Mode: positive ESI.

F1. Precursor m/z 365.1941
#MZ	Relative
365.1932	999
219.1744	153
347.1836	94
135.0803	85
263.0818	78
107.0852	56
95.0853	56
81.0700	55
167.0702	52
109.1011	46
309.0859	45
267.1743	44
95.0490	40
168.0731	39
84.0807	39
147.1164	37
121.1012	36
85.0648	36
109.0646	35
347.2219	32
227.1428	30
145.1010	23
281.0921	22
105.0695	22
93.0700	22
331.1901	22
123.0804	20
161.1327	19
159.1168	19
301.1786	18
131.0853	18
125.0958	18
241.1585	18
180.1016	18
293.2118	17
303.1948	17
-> Losses from the precursor: H2O to 347.1836, CH2O2 + H2O to 301.1786. By mass alone: 161.1327 C12H17+, 159.1168 C12H15+, 147.1164 C11H15+, 145.1010 C11H13+, 131.0853 C10H11+, 109.1011 C8H13+, 107.0852 C8H11+, 105.0695 C8H9+, 95.0853 C7H11+, 93.0700 C7H9+, 84.0807 C5H10N+, 81.0700 C6H9+. Often a marker: 84.0807 (lysine or pipecolate immonium); isomers are possible. No confident formula. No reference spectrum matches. Eluted at 211 s.

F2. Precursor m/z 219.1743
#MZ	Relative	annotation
219.1745	999	precursor
203.1431	147	C14H19O+ (loss of CH4)
204.1465	30
159.1169	17	C12H15+ (loss of C3H8O)
190.1221	15
121.1011	14
56.9652	12
133.1011	12	C10H13+ (loss of C5H10O)
119.0856	12	C9H11+
148.0754	11
176.1071	11
172.9527	10
147.0806	10	C10H11O+ (loss of C5H12)
177.0913	9
161.1320	9	C12H17+ (loss of C3H6O)
105.0702	6
173.1329	5
81.0699	5
201.1273	5
-> C15H23O+; most likely C15H22O as [M+H]+. No structure assigned. (p = 0.89). Eluted at 212 s.
Possible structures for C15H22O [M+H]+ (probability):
- 3,5-Di-tert-butylbenzaldehyde, CC(C)(C)c1cc(C=O)cc(C(C)(C)C)c1, p=0.26
- not listed, p=0.74

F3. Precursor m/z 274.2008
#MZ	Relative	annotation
153.0183	999
147.0441	625
81.0700	433	C6H9+
105.0698	379	C8H9+
123.0438	375	C7H7O2+
119.0856	342	C9H11+
133.1012	333	C10H13+
145.1012	331	C11H13+
219.1736	314
95.0853	313	C7H11+
107.0855	284	C8H11+
147.0804	284	C10H11O+
147.1170	272	C11H15+
91.0541	259	C7H7+
121.1012	234
131.0856	232	C10H11+
189.0543	226
159.1168	217	C12H15+
69.0701	216	C5H9+
229.1589	215
109.1009	198	C8H13+
107.0490	197	C7H7O+
67.0547	184	C5H7+
161.1318	177	C12H17+
93.0700	174	C7H9+
179.0340	170
121.0646	169	C8H9O+
173.1323	160	C13H17+
257.1896	150
84.0811	139
95.0494	127	C6H7O+
171.1169	101	C13H15+
135.1170	100	C10H15+
219.1381	93
154.0215	90
195.1374	87	C12H19O2+ (loss of C2H9NO2)
-> Ion formula probably C14H28NO4+. (p = 0.50). Eluted at 212 s.

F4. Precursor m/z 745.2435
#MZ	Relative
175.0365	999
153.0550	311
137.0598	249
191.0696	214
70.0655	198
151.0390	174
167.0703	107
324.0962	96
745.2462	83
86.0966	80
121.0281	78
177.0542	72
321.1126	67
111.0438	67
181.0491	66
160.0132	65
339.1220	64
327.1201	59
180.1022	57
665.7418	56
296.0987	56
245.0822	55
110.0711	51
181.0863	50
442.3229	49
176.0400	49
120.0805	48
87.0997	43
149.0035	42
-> By mass alone: 153.0550 C8H9O3+, 86.0966 C5H12N+, 70.0655 C4H8N+. Often a marker: 70.0655 (proline immonium); isomers are possible. No confident formula. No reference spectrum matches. Eluted at 212 s.

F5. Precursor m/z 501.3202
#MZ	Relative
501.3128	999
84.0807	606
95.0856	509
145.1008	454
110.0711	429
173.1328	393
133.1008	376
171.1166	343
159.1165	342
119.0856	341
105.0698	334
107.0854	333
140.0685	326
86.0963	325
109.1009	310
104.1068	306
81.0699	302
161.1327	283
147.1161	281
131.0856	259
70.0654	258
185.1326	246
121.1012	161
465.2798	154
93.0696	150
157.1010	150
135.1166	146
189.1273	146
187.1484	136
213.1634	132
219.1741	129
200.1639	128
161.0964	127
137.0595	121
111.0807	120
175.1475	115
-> By mass alone: 173.1328 C13H17+, 171.1166 C13H15+, 161.1327 C12H17+, 159.1165 C12H15+, 157.1010 C12H13+, 147.1161 C11H15+, 145.1008 C11H13+, 135.1166 C10H15+, 133.1008 C10H13+, 131.0856 C10H11+, 119.0856 C9H11+, 111.0807 C7H11O+, 109.1009 C8H13+, 107.0854 C8H11+, 105.0698 C8H9+, 104.1068 C5H14NO+, 95.0856 C7H11+, 93.0696 C7H9+, 86.0963 C5H12N+, 84.0807 C5H10N+, 81.0699 C6H9+, 70.0654 C4H8N+. Often a marker: 104.1068 (choline), 86.0963 (leucine or isoleucine immonium), 84.0807 (lysine or pipecolate immonium); isomers are possible. No confident formula. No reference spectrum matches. Eluted at 212 s.

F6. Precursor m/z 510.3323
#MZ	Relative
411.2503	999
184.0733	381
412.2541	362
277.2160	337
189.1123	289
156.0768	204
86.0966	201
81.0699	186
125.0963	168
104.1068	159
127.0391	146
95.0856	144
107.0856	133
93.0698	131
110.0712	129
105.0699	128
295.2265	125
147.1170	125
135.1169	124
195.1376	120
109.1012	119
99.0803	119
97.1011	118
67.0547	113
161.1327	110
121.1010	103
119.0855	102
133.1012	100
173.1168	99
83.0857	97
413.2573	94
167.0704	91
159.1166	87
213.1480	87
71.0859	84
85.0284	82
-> By mass alone: 161.1327 C12H17+, 159.1166 C12H15+, 147.1170 C11H15+, 135.1169 C10H15+, 133.1012 C10H13+, 125.0963 C8H13O+, 119.0855 C9H11+, 109.1012 C8H13+, 107.0856 C8H11+, 105.0699 C8H9+, 104.1068 C5H14NO+, 97.1011 C7H13+, 95.0856 C7H11+, 93.0698 C7H9+, 86.0966 C5H12N+, 85.0284 C4H5O2+, 83.0857 C6H11+, 81.0699 C6H9+, 71.0859 C5H11+, 67.0547 C5H7+. Often a marker: 104.1068 (choline); isomers are possible. No confident formula. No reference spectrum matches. Eluted at 213 s.

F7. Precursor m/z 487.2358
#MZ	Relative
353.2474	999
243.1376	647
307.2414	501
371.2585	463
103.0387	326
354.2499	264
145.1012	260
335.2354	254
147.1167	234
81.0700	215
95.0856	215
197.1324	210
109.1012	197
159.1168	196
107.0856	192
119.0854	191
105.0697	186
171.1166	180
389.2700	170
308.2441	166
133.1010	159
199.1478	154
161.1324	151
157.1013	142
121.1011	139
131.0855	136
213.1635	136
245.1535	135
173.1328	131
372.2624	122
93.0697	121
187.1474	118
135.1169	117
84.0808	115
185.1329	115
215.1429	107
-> By mass alone: 173.1328 C13H17+, 171.1166 C13H15+, 161.1324 C12H17+, 159.1168 C12H15+, 157.1013 C12H13+, 147.1167 C11H15+, 145.1012 C11H13+, 135.1169 C10H15+, 133.1010 C10H13+, 131.0855 C10H11+, 119.0854 C9H11+, 109.1012 C8H13+, 107.0856 C8H11+, 105.0697 C8H9+, 103.0387 C4H7O3+, 95.0856 C7H11+, 93.0697 C7H9+, 84.0808 C5H10N+, 81.0700 C6H9+. No confident formula. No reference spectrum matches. Eluted at 213 s.

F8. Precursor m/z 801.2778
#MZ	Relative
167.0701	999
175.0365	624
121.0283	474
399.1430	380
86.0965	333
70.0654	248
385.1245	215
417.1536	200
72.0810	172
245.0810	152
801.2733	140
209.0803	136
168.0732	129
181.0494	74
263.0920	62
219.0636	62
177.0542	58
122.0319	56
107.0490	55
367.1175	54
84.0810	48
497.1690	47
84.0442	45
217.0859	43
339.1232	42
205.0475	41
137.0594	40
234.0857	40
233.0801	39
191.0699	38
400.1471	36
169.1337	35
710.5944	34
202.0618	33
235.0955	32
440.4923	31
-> By mass alone: 86.0965 C5H12N+, 72.0810 C4H10N+, 70.0654 C4H8N+. Often a marker: 86.0965 (leucine or isoleucine immonium), 70.0654 (proline immonium); isomers are possible. No confident formula. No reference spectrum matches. Eluted at 213 s.

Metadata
Sample origin: Mus musculus
Mass spectrometer: Q Exactive
Preparation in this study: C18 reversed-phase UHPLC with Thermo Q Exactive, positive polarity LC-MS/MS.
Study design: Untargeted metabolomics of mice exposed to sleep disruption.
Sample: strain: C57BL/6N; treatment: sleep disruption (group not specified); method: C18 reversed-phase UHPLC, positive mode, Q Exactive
Data set: ONR MouseStudy
